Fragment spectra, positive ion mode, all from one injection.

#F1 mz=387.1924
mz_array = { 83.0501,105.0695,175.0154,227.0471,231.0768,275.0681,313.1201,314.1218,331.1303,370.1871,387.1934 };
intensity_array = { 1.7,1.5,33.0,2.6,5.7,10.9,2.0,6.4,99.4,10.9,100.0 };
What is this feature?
Mass differences fit C4H8 to 331.1303. Ranked ion formulas (unconfirmed): C19H32O6P+ (score 0.40, explains 78%). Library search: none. RT = 0.7 min

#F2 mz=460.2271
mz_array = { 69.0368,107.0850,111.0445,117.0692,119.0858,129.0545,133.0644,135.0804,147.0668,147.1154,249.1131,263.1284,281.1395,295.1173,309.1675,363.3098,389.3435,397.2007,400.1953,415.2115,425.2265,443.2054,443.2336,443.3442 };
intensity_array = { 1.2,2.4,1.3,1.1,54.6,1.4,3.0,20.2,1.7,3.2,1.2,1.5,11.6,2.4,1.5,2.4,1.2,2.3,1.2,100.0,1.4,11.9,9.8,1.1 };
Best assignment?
Fragments with one fitting formula: 135.0804 C9H11O+, 119.0858 C9H11+. Formula: undetermined. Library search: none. RT = 0.8 min

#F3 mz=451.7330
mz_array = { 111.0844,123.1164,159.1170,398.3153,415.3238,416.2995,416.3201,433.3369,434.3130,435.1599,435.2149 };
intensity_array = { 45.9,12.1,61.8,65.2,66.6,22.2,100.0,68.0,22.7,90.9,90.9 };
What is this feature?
Fragments with one fitting formula: 159.1170 C12H15+, 123.1164 C9H15+. Formula: undetermined. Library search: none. RT = 0.6 min

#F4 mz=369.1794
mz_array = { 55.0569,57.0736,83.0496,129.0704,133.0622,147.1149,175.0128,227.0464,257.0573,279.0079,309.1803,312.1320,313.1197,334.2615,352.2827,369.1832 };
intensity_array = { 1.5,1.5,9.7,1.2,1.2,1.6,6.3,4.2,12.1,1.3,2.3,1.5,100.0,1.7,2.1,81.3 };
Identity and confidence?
Fragments with one fitting formula: 83.0496 C5H7O+. Ranked ion formulas (unconfirmed): C21H25N2O4+ (score 0.15, explains 54%). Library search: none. RT = 0.8 min

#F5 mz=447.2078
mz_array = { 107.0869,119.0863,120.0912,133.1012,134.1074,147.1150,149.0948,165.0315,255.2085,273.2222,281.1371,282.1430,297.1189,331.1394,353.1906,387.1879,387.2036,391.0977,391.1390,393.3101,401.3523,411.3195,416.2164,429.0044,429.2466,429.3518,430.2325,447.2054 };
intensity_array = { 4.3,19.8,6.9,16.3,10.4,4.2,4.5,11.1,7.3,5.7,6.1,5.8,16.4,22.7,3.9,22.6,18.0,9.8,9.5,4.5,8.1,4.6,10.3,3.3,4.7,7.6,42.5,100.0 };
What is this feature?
Mass differences fit C2H4O2 to 387.1879. Fragments with one fitting formula: 133.1012 C10H13+. Formula: undetermined. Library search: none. RT = 0.8 min

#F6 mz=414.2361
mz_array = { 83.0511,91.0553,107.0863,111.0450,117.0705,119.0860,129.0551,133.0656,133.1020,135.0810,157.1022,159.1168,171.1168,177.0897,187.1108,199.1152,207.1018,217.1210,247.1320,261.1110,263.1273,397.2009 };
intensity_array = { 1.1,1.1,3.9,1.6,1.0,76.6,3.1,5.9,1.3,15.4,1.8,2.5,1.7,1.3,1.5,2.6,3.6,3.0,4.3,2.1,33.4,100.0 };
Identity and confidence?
Fragments with one fitting formula: 135.0810 C9H11O+, 119.0860 C9H11+. Formula: undetermined. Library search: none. RT = 0.9 min

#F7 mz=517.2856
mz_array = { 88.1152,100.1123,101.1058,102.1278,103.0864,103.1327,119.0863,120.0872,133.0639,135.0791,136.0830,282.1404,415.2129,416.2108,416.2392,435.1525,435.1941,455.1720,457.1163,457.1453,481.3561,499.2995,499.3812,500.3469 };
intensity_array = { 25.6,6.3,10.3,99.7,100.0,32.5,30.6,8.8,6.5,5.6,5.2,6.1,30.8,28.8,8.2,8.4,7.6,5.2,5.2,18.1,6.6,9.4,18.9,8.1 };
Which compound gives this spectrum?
Fragments with one fitting formula: 119.0863 C9H11+, 103.0864 C4H11N2O+, 102.1278 C6H16N+, 100.1123 C6H14N+. Formula: undetermined. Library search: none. RT = 0.8 min

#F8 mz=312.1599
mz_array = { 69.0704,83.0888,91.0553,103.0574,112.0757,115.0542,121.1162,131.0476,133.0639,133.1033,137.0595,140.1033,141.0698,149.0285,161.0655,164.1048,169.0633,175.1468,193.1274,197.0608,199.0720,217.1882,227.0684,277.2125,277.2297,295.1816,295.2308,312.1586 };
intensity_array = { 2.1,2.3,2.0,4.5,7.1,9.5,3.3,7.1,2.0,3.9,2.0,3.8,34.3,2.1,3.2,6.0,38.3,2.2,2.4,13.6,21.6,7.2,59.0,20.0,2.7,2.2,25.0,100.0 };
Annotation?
Best ion formula, uncertain: C19H22NO3+. A better scan would help confirm this. RT = 0.8 min

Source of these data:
Study design: Aedes albopictus were reared under short-day (diapause-inducing) or long-day (diapause-averting) photoperiod. Eggs were snap-frozen 11 days after oviposition. The study compares metabolomic and lipidomic profiles of diapausing and non-diapausing eggs.
Method: QTOF positive mode
Material: pooled human plasma standard
Run type: standard
Title: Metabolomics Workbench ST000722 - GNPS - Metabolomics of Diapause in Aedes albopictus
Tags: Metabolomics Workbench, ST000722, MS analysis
